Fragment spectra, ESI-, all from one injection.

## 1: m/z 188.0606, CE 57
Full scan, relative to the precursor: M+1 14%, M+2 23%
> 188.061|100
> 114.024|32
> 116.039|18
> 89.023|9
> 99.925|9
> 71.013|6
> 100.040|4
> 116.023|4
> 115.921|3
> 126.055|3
No confident match or formula. It comes off at 60 s.

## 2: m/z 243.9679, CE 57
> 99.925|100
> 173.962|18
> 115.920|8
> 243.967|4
Reads as inorganic or metal-containing ion. It comes off at 60 s.

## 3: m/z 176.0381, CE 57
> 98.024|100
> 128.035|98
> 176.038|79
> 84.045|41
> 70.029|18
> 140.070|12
Losses from the precursor: CH4S to 128.035. Fragments: 128.035 C5H6NO3-, 98.024 C4H4NO2-, 84.045 C4H6NO-. Likely N-formyl-l-methionine, CSCCC(NC=O)C(=O)O (C6H11NO3S, [M-H]-). It comes off at 63 s.
Structure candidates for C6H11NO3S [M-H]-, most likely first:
  N-formyl-l-methionine, CSCCC(NC=O)C(=O)O (74%)
  none of these (26%)

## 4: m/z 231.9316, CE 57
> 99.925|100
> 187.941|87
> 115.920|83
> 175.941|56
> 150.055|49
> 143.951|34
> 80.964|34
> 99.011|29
Reads as inorganic or metal-containing ion. It comes off at 63 s.

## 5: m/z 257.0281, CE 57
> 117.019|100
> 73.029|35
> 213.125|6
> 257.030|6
Best ion formula, uncertain: C10H9O8-. A better scan would help confirm this. It comes off at 63 s.

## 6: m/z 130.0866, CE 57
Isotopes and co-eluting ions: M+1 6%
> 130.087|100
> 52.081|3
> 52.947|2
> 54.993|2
Best ion formula, uncertain: C6H12NO2-. May be an in-source fragment. It comes off at 64 s.

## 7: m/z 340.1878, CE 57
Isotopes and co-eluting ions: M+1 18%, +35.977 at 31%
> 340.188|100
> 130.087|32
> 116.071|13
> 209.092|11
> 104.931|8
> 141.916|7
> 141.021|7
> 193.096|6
The ion is C16H26N3O5-. A better scan would help confirm this. It comes off at 66 s.

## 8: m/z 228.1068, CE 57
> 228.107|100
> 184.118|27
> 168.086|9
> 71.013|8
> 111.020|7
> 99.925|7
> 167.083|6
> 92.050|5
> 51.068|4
Losses from the precursor: C2H4O2 to 168.086. Best ion formula, uncertain: C10H15N2O4-. What was isolated is the M+1 isotope of that ion. It comes off at 66 s.

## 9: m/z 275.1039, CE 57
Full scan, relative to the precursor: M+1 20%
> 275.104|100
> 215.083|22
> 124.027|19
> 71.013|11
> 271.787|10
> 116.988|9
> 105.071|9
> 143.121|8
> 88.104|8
Losses from the precursor: C2H4O2 to 215.083. Best ion formula, uncertain: C14H15N2O4-. A better scan would help confirm this. It comes off at 66 s.

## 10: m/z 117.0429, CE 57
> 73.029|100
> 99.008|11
Best ion formula, uncertain: C2H5N4O2-. A better scan would help confirm this. The spectrum may be mixed. It comes off at 67 s.
Structure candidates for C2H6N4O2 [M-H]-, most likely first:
  Biurea, NC(=O)NNC(N)=O (18%)
  none of these (82%)

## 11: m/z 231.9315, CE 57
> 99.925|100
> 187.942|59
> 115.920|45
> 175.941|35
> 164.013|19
Reads as inorganic or metal-containing ion. It comes off at 68 s.

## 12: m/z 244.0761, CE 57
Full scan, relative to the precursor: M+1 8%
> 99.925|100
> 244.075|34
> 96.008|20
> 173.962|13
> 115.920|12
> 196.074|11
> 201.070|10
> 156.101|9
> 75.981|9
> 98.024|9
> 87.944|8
Main product ions: 201.070 C8H13N2O2S-, 156.101 C8H14NO2-, 98.024 C4H4NO2-, 96.008 C4H2NO2-. Likely formula C9H15N3O3S ([M-H]-, ion C9H14N3O3S-). Some main peaks are unassigned, so the spectrum may be mixed. It comes off at 69 s.

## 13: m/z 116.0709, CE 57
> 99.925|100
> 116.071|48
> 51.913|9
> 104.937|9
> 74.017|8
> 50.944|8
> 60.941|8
The ion is C5H10NO2-. A better scan would help confirm this. The spectrum may be mixed. It comes off at 70 s.

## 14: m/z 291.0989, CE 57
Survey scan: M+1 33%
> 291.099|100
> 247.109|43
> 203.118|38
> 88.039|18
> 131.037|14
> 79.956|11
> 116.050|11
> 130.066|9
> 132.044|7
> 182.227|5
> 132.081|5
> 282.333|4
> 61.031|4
Losses from the precursor: CO2 to 247.109. Best ion formula, uncertain: C14H15N2O5-. It comes off at 70 s.

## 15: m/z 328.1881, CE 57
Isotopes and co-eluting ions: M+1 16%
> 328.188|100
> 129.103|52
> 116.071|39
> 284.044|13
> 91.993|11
The ion is C15H26N3O5-. A better scan would help confirm this. It comes off at 70 s.

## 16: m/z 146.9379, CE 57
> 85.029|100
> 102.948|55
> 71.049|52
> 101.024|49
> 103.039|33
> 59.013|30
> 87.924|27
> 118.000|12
Losses from the precursor: CO2 to 102.948. The spectrum may be mixed. It comes off at 71 s.

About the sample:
Acquired on: Thermo Q Exactive HF hybrid Orbitrap
Material: bacterial growth medium
Run type: medium control
Dose: 20 µM
Medium: Brain Heart Infusion
Treatment: DextrorphanDtartrate
Run details: sample source: bacterial growth media
Study: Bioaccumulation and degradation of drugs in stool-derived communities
